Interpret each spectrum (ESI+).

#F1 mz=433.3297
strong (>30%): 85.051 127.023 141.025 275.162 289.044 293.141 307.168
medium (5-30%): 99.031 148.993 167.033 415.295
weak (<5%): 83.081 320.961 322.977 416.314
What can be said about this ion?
Best ion formula, uncertain: C27H45O4+. A better scan would help confirm this. Some main peaks are unassigned, so the spectrum may be mixed. Retention time: 13.9 min.

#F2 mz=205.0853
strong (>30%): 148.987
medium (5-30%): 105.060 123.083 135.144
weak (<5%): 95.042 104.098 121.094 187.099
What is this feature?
Ion formula C12H13O3+; adduct and structure open. A better scan would help confirm this. Some main peaks are unassigned, so the spectrum may be mixed. Retention time: 13.9 min.

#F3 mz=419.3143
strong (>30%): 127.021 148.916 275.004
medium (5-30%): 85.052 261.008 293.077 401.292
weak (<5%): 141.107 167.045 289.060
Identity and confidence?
Best ion formula, uncertain: C26H43O4+. A better scan would help confirm this. Some main peaks are unassigned, so the spectrum may be mixed. Retention time: 13.9 min.

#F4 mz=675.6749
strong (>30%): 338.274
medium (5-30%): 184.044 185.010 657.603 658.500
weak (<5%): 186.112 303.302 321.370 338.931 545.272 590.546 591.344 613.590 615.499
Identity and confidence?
Ion formula C44H87N2O2+; adduct and structure open. A better scan would help confirm this. Retention time: 14.0 min.

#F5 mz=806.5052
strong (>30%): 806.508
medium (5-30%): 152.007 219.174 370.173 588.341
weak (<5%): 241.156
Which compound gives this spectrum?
Tentatively CC(C)Cc1cc(Cn2c(=O)n(Cc3cc(CC(C)C)c(O)c(C(C)(C)C)c3)c(=O)n(Cc3cc(CC(C)C)c(O)c(C(C)(C)C)c3)c2=O)cc(C(C)(C)C)c1O or a related isomer (C48H69N3O6, [M+Na]+). Retention time: 14.2 min.
Ranked candidates for C48H69N3O6 [M+Na]+: 0.30 Irganox 3114, CC(C)(C)c1cc(Cn2c(=O)n(Cc3cc(C(C)(C)C)c(O)c(C(C)(C)C)c3)c(=O)n(Cc3cc(C(C)(C)C)c(O)c(C(C)(C)C)c3)c2=O)cc(C(C)(C)C)c1O; 0.03 CC(C)Cc1cc(Cn2c(=O)n(Cc3cc(CC(C)C)c(O)c(C(C)(C)C)c3)c(=O)n(Cc3cc(CC(C)C)c(O)c(C(C)(C)C)c3)c2=O)cc(C(C)(C)C)c1O; 0.67 not listed
Peaks: 152.007 C3H3N3NaO3+; 219.174 C15H23O+; 241.156 C15H22NaO+; 370.173 C18H25N3NaO4+; 806.508 C48H69N3NaO6+ (precursor)

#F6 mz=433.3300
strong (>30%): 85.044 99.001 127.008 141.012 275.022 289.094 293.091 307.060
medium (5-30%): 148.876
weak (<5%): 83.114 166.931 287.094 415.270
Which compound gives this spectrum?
Best ion formula, uncertain: C27H45O4+. A better scan would help confirm this. Some main peaks are unassigned, so the spectrum may be mixed. Retention time: 14.2 min.

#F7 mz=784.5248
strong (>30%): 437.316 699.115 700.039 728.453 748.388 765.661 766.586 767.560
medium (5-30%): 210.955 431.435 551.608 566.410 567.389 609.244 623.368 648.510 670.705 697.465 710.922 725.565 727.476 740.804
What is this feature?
Best ion formula, uncertain: C48H70N3O6+. This ion alone may not settle the call. Some main peaks are unassigned, so the spectrum may be mixed. Retention time: 14.3 min.

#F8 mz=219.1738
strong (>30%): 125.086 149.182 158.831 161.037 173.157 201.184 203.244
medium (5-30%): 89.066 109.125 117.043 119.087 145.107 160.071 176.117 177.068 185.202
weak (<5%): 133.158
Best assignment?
Best ion formula, uncertain: C15H23O+. A better scan would help confirm this. Some main peaks are unassigned, so the spectrum may be mixed. Retention time: 14.4 min.

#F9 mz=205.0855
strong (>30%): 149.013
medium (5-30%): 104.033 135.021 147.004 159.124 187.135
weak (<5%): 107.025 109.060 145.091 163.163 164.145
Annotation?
Best ion formula, uncertain: C12H13O3+. A better scan would help confirm this. Some main peaks are unassigned, so the spectrum may be mixed. Retention time: 14.6 min.

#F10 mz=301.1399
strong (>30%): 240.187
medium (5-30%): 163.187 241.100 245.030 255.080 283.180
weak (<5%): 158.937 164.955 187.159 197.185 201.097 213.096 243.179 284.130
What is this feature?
Best ion formula, uncertain: C16H22NaO4+. A better scan would help confirm this. Retention time: 14.7 min.

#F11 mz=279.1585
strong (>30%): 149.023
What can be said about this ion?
Likely formula C16H22O4 ([M+H]+, ion C16H23O4+). Retention time: 14.8 min.
Ranked candidates for C16H22O4 [M+H]+: 0.27 Dibutyl phthalate, CCCCOC(=O)c1ccccc1C(=O)OCCCC; 0.08 Diisobutyl phthalate, CC(C)COC(=O)c1ccccc1C(=O)OCC(C)C; 0.07 Octyl hydrogen phthalate, CCCCCCCCOC(=O)c1ccccc1C(=O)O; 0.58 not listed
Peaks: 149.023 C8H5O3+

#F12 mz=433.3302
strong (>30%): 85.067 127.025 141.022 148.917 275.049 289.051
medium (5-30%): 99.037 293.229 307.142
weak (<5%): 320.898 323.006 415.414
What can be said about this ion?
Best ion formula, uncertain: C27H45O4+. A better scan would help confirm this. Some main peaks are unassigned, so the spectrum may be mixed. Retention time: 14.9 min.

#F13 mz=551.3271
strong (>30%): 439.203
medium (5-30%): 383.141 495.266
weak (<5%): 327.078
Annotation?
[M+H]+ of C34H47O4P; best candidate, uncertain: bis(2,4-ditert-butylphenyl) phenyl phosphate, CC(C)(C)c1ccc(OP(=O)(Oc2ccccc2)Oc2ccc(C(C)(C)C)cc2C(C)(C)C)c(C(C)(C)C)c1. Class: Organic phosphoric acids and derivatives. Retention time: 15.0 min.
Ranked candidates for C34H47O4P [M+H]+: 0.55 bis(2,4-ditert-butylphenyl) phenyl phosphate, CC(C)(C)c1ccc(OP(=O)(Oc2ccccc2)Oc2ccc(C(C)(C)C)cc2C(C)(C)C)c(C(C)(C)C)c1; 0.45 not listed
Peaks: 383.141 C22H24O4P+; 439.203 C26H32O4P+; 495.266 C30H40O4P+ (C4H8 lost)

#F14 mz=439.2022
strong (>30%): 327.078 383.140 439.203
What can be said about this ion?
Likely formula C26H31O4P ([M+H]+, ion C26H32O4P+). Retention time: 15.1 min.
Ranked candidates for C26H31O4P [M+H]+: 0.30 bis(4-tert-butylphenyl) phenyl phosphate, CC(C)(C)c1ccc(OP(=O)(Oc2ccccc2)Oc2ccc(C(C)(C)C)cc2)cc1; 0.12 bis(2-tert-butylphenyl) phenyl phosphate, CC(C)(C)c1ccccc1OP(=O)(Oc1ccccc1)Oc1ccccc1C(C)(C)C; 0.03 (2,4-ditert-butylphenyl) diphenyl phosphate, CC(C)(C)c1ccc(OP(=O)(Oc2ccccc2)Oc2ccccc2)c(C(C)(C)C)c1; 0.55 not listed
Peaks: 327.078 C18H16O4P+; 383.140 C22H24O4P+ (C4H8 lost); 439.203 C26H32O4P+ (precursor)

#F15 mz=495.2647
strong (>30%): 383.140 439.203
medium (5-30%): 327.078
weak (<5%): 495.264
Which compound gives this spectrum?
[M+H]+ of C30H39O4P; best candidate, uncertain: tris(4-tert-butylphenyl) phosphate, CC(C)(C)c1ccc(OP(=O)(Oc2ccc(C(C)(C)C)cc2)Oc2ccc(C(C)(C)C)cc2)cc1. Retention time: 15.1 min.
Ranked candidates for C30H39O4P [M+H]+: 0.53 tris(4-tert-butylphenyl) phosphate, CC(C)(C)c1ccc(OP(=O)(Oc2ccc(C(C)(C)C)cc2)Oc2ccc(C(C)(C)C)cc2)cc1; 0.09 Tris(tert-butylphenyl) phosphate, CC(C)(C)c1ccccc1OP(=O)(Oc1ccccc1C(C)(C)C)Oc1ccccc1C(C)(C)C; 0.06 tris[4-(2-methylpropyl)phenyl] phosphate, CC(C)Cc1ccc(OP(=O)(Oc2ccc(CC(C)C)cc2)Oc2ccc(CC(C)C)cc2)cc1; 0.32 not listed
Peaks: 327.078 C18H16O4P+; 383.140 C22H24O4P+; 439.203 C26H32O4P+ (C4H8 lost); 495.264 C30H40O4P+ (precursor)

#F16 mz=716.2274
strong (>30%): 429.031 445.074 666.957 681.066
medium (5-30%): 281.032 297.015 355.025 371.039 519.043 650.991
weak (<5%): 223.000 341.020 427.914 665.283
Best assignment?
Reads as siloxane background ion. A better scan would help confirm this. Retention time: 15.1 min.

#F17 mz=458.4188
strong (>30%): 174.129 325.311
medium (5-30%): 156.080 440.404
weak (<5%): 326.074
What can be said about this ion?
Best ion formula, uncertain: C27H56NO4+. Retention time: 15.2 min.
Peaks: 325.311 C21H41O2+

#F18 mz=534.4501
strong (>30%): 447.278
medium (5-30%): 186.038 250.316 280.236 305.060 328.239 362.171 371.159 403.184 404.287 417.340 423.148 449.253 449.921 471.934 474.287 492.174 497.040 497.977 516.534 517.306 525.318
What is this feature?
Best ion formula, uncertain: C33H60NO4+. A better scan would help confirm this. Some main peaks are unassigned, so the spectrum may be mixed. Retention time: 15.2 min.

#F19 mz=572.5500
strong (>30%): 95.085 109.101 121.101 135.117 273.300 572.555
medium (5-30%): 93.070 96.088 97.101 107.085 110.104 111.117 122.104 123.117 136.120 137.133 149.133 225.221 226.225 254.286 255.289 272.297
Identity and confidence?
Fragments with one fitting formula: 149.133 C11H17+, 137.133 C10H17+, 135.117 C10H15+, 123.117 C9H15+, 121.101 C9H13+, 111.117 C8H15+, 109.101 C8H13+, 107.085 C8H11+, 97.101 C7H13+, 95.085 C7H11+, 93.070 C7H9+. No formula scored well. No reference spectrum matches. Retention time: 15.6 min.

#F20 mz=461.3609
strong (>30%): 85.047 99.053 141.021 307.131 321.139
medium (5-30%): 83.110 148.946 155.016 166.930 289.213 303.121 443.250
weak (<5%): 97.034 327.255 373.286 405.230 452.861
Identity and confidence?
Ion formula C29H49O4+; adduct and structure open. A better scan would help confirm this. Some main peaks are unassigned, so the spectrum may be mixed. Retention time: 15.6 min.

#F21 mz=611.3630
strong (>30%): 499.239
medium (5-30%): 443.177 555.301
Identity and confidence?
Best ion formula, uncertain: C40H52O3P+. Retention time: 15.7 min.
Ranked candidates for C40H51O3P [M+H]+: 0.10 CC(C)(C)c1ccc(OP(Oc2ccc(-c3ccccc3)cc2)Oc2ccc(C(C)(C)C)cc2C(C)(C)C)c(C(C)(C)C)c1 (in silico); 0.90 not listed
Peaks: 443.177 C28H28O3P+; 499.239 C32H36O3P+; 555.301 C36H44O3P+ (C4H8 lost)

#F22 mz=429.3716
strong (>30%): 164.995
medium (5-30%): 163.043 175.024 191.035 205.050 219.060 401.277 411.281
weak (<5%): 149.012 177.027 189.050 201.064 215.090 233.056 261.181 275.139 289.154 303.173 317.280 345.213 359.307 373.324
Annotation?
Ion formula C29H49O2+; adduct and structure open. A better scan would help confirm this. Some main peaks are unassigned, so the spectrum may be mixed. Retention time: 15.8 min.

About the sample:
Instrument: LTQ Velos ETD
Preparation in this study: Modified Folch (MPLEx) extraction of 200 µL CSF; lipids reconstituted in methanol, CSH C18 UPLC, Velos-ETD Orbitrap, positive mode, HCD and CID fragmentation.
Run type: pooled QC
Method: lipidomics LC-MS/MS positive mode
Data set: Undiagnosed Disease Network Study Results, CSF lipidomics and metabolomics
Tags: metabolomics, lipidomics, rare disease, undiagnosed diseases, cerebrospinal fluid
